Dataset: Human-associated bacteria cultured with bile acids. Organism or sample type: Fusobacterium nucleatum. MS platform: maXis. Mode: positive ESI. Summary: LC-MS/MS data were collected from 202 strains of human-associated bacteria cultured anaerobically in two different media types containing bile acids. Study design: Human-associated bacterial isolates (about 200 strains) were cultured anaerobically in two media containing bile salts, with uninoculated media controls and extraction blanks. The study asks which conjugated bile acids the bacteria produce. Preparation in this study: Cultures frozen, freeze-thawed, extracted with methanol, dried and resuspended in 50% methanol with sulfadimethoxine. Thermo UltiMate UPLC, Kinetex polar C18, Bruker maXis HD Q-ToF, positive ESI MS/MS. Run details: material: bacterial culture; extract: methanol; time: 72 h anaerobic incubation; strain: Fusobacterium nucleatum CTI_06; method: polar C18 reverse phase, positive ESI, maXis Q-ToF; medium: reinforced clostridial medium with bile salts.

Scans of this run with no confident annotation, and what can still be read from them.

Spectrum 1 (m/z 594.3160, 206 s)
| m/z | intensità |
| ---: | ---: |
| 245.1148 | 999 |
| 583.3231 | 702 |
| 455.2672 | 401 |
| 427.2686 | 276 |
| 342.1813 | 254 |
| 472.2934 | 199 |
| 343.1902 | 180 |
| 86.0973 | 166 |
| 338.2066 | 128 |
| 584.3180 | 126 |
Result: Small ions: 86.0973 C5H12N+. Commonly read as 86.0973 (leucine or isoleucine immonium), though other structures fit.

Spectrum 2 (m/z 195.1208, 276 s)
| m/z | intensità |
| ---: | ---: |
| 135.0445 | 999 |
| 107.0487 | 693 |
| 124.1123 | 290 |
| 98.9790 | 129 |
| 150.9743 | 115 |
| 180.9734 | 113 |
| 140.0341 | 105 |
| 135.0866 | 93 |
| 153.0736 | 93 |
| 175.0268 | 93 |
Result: Ion formula C11H16NO2+; adduct and structure open. What was isolated is the M+1 isotope of that ion.

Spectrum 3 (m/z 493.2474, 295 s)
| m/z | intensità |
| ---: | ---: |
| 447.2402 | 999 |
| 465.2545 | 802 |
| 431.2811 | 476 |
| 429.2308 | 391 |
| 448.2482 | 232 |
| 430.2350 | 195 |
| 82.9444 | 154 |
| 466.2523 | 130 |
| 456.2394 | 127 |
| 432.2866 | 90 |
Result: Best ion formula, uncertain: C27H33N4O5+. A better scan would help confirm this.

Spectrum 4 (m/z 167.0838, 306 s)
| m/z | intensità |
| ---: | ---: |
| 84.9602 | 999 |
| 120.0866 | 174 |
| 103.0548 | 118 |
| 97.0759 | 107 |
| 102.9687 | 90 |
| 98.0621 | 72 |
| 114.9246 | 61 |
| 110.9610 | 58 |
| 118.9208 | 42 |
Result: Small ions: 103.0548 C8H7+.

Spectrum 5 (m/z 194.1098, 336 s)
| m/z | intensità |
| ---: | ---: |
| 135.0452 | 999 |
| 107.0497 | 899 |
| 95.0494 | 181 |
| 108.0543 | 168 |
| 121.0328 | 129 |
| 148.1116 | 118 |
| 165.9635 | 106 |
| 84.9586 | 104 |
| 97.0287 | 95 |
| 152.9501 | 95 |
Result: No annotation.

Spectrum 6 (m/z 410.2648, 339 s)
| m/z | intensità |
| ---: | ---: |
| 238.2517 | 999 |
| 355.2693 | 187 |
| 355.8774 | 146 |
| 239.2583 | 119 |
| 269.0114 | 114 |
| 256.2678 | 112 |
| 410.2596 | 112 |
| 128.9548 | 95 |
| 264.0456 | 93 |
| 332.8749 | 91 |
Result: Likely the lipid LPE O-14:1 (C19H40NO6P, [M+H]+). A better scan would help confirm this.
Annotated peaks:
- 238.2517 C16H32N+

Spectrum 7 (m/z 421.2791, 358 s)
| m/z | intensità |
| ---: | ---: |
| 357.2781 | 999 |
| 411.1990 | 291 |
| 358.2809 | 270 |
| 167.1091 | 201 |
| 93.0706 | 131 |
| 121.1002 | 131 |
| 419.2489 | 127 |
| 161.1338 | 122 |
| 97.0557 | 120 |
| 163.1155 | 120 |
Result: Small ions: 93.0706 C7H9+.

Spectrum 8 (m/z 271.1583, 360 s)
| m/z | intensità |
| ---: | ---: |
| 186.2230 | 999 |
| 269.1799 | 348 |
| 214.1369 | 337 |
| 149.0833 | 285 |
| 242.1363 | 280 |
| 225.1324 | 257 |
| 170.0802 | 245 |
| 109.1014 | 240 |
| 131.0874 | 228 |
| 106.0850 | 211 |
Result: Small ions: 109.1014 C8H13+.

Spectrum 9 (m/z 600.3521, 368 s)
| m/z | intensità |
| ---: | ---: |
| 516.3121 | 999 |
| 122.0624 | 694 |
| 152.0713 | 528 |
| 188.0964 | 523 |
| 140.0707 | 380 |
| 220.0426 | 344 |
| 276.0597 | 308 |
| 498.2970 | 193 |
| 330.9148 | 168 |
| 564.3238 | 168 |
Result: Small ions: 152.0713 C8H10NO2+, 140.0707 C7H10NO2+.

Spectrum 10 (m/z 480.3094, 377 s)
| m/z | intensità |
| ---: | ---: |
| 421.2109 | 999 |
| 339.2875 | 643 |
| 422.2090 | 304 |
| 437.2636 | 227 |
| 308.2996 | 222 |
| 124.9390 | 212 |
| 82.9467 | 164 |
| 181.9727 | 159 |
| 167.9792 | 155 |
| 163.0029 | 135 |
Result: Best ion formula, uncertain: C23H47NO7P+. Much of the strong signal is not assigned to this ion.

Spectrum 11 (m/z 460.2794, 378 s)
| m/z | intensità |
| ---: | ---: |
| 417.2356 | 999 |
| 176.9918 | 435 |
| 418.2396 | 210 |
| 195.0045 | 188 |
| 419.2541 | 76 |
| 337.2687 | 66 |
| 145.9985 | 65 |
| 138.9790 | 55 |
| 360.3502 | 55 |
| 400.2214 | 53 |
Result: Tentatively the lipid LPE O-16:1 (C21H44NO6P, [M+Na]+).
Annotated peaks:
- 138.9790 C2H4O5P+
- 145.9985 C2H6NNaO3P+
- 176.9918 C3H7NaO5P+
- 400.2214 C18H36NNaO5P+ (C3H8O lost)
- 417.2356 C19H39NaO6P+ (C2H5N lost)

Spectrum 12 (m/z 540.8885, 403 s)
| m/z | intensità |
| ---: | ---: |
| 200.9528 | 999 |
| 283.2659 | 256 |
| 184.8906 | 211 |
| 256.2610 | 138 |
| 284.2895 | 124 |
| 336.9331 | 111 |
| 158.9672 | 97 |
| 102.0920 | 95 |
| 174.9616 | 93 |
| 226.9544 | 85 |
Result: Reads as inorganic or metal-containing ion. A better scan would help confirm this.

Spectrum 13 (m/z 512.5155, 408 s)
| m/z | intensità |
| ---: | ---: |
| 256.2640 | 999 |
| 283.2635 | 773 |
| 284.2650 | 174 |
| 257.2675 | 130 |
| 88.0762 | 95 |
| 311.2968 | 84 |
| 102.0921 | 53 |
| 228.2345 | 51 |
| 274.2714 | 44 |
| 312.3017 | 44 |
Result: Formula candidates: C31H66N3O2+ (45% of fragment height). Small ions: 102.0921 C5H12NO+, 88.0762 C4H10NO+.

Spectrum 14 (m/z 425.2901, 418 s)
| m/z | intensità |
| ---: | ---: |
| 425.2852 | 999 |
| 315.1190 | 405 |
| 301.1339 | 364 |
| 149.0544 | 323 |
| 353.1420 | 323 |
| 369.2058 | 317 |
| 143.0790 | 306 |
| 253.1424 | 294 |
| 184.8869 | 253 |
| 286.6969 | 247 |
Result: Best ion formula, uncertain: C22H42NaO6+. A better scan would help confirm this. Much of the strong signal is not assigned to this ion.
